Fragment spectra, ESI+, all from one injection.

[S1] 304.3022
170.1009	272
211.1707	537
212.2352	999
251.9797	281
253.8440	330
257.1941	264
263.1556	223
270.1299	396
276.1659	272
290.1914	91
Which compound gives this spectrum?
Ion formula probably C21H38N+. This scan alone may not settle the call. Much of the strong signal is not assigned to this ion. RT = 8.7 min

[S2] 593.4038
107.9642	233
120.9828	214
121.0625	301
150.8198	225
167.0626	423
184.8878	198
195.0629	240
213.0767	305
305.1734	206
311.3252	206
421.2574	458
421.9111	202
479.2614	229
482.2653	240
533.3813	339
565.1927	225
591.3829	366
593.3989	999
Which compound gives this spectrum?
Ion formula probably C32H58NaO8+. This scan alone may not settle the call. RT = 8.4 min

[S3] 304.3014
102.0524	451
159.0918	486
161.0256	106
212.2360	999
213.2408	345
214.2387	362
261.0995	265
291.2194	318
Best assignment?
[M]+ of C21H38N; a weak lead is Benzododecinium, CCCCCCCCCCCC[N+](C)(C)Cc1ccccc1 or something close to it. Much of the strong signal is not assigned to this ion. RT = 8.3 min

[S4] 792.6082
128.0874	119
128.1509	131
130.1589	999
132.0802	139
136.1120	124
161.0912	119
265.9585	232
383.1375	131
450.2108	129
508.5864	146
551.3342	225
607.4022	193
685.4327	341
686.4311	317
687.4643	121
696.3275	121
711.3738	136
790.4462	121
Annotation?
Fragments with one fitting formula: 161.0912 C6H13N2O3+, 130.1589 C8H20N+. Formula: undetermined. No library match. RT = 8.7 min

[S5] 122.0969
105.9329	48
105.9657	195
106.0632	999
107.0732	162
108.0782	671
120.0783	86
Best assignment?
Ion formula probably C8H12N+. This scan alone may not settle the call. Much of the strong signal is not assigned to this ion. RT = 8.4 min

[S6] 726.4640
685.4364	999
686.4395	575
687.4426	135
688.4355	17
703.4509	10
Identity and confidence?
Candidate ion formulas, none certain: C35H68NO14+, score 0.09. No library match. RT = 8.6 min

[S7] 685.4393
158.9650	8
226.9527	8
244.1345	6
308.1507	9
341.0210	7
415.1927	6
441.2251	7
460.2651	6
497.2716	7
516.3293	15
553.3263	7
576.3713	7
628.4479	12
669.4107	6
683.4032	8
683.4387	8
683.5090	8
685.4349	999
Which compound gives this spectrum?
Ion formula probably C42H63NaO4P+. Another ion of the same compound would help confirm this. RT = 8.5 min

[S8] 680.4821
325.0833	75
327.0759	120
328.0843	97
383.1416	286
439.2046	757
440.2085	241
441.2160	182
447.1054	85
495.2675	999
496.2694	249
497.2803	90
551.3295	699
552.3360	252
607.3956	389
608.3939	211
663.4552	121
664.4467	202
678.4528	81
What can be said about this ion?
Ion formula probably C42H67NO4P+. RT = 8.6 min.
Peak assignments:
- m/z 664.4467 C41H63NO4P+ (CH4 lost)
- m/z 663.4552 C42H64O4P+ (NH3 lost)
- m/z 608.3939 C37H55NO4P+ (C5H12 lost)
- m/z 607.3956 C38H56O4P+ (C4H11N lost)
- m/z 551.3295 C34H48O4P+
- m/z 497.2803 C30H42O4P+
- m/z 495.2675 C30H40O4P+
- m/z 441.2160 C26H34O4P+
- m/z 439.2046 C26H32O4P+
- m/z 383.1416 C22H24O4P+
- m/z 327.0759 C18H16O4P+

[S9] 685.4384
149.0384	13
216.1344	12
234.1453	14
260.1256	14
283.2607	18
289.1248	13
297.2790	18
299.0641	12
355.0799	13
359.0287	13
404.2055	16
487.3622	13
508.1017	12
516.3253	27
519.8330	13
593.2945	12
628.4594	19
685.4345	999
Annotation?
Ion formula probably C42H63NaO4P+. Another ion of the same compound would help confirm this. RT = 8.5 min

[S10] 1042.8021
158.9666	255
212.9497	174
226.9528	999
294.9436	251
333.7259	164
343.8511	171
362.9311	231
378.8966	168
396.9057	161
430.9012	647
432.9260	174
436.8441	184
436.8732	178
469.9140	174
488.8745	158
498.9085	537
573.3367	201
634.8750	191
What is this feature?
Ion formula probably C64H109NNaO8+. Another ion of the same compound would help confirm this. Much of the strong signal is not assigned to this ion. RT = 9.0 min

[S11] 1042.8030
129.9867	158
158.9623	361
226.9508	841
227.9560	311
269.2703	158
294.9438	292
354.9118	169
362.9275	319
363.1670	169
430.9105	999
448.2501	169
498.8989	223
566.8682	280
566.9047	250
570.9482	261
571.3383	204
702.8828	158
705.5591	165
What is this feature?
Ion formula probably C64H109NNaO8+. Another ion of the same compound would help confirm this. Much of the strong signal is not assigned to this ion. RT = 9.1 min

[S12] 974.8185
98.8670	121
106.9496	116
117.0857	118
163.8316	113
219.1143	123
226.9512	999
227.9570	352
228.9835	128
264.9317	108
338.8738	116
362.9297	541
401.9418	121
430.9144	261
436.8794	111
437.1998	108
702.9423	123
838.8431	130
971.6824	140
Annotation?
Ion formula probably C63H108NO6+. This scan alone may not settle the call. Much of the strong signal is not assigned to this ion. RT = 9.1 min

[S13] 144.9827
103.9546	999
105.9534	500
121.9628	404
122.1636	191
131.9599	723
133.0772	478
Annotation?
Ion formula probably C5H2N2NaS+. This scan alone may not settle the call. Much of the strong signal is not assigned to this ion. RT = 8.3 min

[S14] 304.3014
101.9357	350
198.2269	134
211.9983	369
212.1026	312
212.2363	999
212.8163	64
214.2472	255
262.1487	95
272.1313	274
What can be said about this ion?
[M]+ of C21H38N; a weak lead is Benzododecinium, CCCCCCCCCCCC[N+](C)(C)Cc1ccccc1 or something close to it. Much of the strong signal is not assigned to this ion. RT = 8.4 min

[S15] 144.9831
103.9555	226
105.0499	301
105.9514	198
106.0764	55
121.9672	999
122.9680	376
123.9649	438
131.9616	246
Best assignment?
Likely inorganic or metal-containing ion. This scan alone may not settle the call. RT = 8.7 min

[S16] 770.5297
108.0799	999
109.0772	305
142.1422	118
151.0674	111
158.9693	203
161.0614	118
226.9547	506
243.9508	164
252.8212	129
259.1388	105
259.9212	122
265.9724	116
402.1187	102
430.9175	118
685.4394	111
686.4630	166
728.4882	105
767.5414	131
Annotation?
Mass differences fit C3H6 to 728.4882. Fragments with one fitting formula: 109.0772 C6H9N2+. Formula: undetermined. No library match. RT = 8.6 min

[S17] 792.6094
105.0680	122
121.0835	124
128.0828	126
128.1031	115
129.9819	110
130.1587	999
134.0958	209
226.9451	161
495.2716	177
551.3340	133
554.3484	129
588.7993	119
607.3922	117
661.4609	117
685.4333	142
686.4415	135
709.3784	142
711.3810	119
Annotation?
Fragments with one fitting formula: 130.1587 C8H20N+. Formula: undetermined. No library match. RT = 8.6 min

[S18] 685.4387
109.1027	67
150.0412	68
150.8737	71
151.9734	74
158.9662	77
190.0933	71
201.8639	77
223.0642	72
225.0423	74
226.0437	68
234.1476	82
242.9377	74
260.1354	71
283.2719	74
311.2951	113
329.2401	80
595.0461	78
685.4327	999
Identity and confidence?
Ion formula probably C42H63NaO4P+. Another ion of the same compound would help confirm this. RT = 8.4 min

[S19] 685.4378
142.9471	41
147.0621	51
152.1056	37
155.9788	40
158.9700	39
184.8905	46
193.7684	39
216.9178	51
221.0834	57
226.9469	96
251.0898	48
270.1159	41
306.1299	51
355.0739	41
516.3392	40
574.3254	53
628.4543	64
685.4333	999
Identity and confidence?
Ion formula probably C42H63NaO4P+. Another ion of the same compound would help confirm this. RT = 8.5 min

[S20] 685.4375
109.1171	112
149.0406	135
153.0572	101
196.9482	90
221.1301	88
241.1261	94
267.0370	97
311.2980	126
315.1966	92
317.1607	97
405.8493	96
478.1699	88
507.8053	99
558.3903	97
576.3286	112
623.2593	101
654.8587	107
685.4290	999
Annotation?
The ion is C42H63NaO4P+. Another ion of the same compound would help confirm this. RT = 8.4 min

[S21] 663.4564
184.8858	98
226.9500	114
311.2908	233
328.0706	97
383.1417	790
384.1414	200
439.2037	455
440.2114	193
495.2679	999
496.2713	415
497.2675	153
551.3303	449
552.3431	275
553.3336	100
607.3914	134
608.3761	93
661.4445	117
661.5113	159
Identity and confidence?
[M+H]+ of C42H63O4P; best candidate, uncertain: Tris(2,4-di-tert-butylphenyl)phosphate, CC(C)(C)c1ccc(OP(=O)(Oc2ccc(C(C)(C)C)cc2C(C)(C)C)Oc2ccc(C(C)(C)C)cc2C(C)(C)C)c(C(C)(C)C)c1. Class: Organic phosphoric acids and derivatives. RT = 8.6 min.
Peak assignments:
- m/z 607.3914 C38H56O4P+ (C4H8 lost)
- m/z 551.3303 C34H48O4P+
- m/z 495.2679 C30H40O4P+
- m/z 439.2037 C26H32O4P+
- m/z 383.1417 C22H24O4P+
Chance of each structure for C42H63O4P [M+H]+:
- Tris(2,4-di-tert-butylphenyl)phosphate, CC(C)(C)c1ccc(OP(=O)(Oc2ccc(C(C)(C)C)cc2C(C)(C)C)Oc2ccc(C(C)(C)C)cc2C(C)(C)C)c(C(C)(C)C)c1 (0.52)
- tris(2,6-ditert-butylphenyl) phosphate, CC(C)(C)c1cccc(C(C)(C)C)c1OP(=O)(Oc1c(C(C)(C)C)cccc1C(C)(C)C)Oc1c(C(C)(C)C)cccc1C(C)(C)C (0.06)
- other (0.42)

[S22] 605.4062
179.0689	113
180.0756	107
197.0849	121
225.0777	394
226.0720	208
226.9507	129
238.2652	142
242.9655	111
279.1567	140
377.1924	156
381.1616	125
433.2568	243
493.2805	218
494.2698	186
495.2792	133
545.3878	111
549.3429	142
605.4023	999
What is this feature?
Ion formula probably C33H58NaO8+. This scan alone may not settle the call. RT = 8.5 min.
Peak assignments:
- m/z 605.4023 C33H58NaO8+ precursor
- m/z 549.3429 C29H50NaO8+ (C4H8 lost)
- m/z 493.2805 C25H42NaO8+
- m/z 433.2568 C23H38NaO6+
- m/z 377.1924 C19H30NaO6+
- m/z 225.0777 C11H13O5+

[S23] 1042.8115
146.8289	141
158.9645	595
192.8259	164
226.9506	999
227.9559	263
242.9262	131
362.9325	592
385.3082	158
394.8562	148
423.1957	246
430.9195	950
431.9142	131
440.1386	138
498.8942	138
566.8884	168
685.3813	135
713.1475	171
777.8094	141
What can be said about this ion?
Ion formula probably C64H109NNaO8+. Another ion of the same compound would help confirm this. Much of the strong signal is not assigned to this ion. RT = 9.1 min

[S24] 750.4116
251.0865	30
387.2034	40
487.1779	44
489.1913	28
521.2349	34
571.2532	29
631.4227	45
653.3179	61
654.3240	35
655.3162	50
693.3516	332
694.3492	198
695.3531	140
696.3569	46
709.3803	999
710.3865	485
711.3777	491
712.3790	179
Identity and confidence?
Mass differences fit C4H8 to 694.3492. Candidate ion formulas, none certain: C50H56NO5+, score 0.14. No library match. RT = 9.2 min

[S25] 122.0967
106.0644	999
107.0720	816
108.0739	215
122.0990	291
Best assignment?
[M+H]+ of C8H11N; best candidate, uncertain: N,N-Dimethylaniline, CN(C)c1ccccc1. RT = 8.6 min.
Peak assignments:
- m/z 106.0644 C7H8N+ (CH4 lost)
Chance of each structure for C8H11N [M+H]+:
- N,N-Dimethylaniline, CN(C)c1ccccc1 (0.66)
- other (0.34)

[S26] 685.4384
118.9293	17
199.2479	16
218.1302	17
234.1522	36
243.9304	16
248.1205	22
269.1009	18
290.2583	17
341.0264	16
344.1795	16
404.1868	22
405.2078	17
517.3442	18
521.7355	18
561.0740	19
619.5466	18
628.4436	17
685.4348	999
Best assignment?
Ion formula probably C42H63NaO4P+. Another ion of the same compound would help confirm this. RT = 8.5 min

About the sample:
MS platform: maXis
Run details: method: Bruker maXis qTOF, positive ESI, C18 reversed phase LC-MS/MS; run type: standard; material: natural product library compound MLS001076861
Data set: NIH Natural Products Library
MassIVE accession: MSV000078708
